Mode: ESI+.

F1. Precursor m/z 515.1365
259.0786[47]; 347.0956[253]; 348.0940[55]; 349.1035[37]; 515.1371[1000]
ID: Fragment formulas: 347.0956 C12H20NaO10+, 259.0786 C9H16NaO7+. C20H28NaO14+; most likely C20H28O14 as [M+Na]+. No structure assigned. Estimated probability 0.79. It comes off at 1.2 min.
Structure candidates for C20H28O14 [M+Na]+, most likely first: COc1cc(C(=O)O)ccc1OC1OC(COC2OC(CO)C(O)C(O)C2O)C(O)C(O)C1O (in silico), p=0.10; something else, p=0.90

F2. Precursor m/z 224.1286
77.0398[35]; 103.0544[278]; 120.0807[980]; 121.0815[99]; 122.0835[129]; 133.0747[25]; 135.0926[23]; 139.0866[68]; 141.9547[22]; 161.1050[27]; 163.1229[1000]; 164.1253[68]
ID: Fragments with one fitting formula: 163.1229 C10H15N2+, 120.0807 C8H10N+, 103.0544 C8H7+. Possible markers: 120.0807 (phenylalanine immonium). Formula: undetermined. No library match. It comes off at 3.0 min.

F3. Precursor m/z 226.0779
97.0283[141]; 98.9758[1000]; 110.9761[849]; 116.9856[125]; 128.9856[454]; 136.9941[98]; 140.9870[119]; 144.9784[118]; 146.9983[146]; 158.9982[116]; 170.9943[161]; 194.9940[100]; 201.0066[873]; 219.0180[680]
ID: Fragments with one fitting formula: 97.0283 C5H5O2+. Formula: undetermined. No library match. It comes off at 3.2 min.

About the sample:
Source given for the study: food metagenome
Mass spectrometer: maXis
Sample metadata: material: food and beverage; method: C18 RP-UHPLC, Bruker maXis Impact Q-TOF, positive mode LC-MS/MS; extract: ethanol
Dataset: Global Foodomics dataset 3500
MassIVE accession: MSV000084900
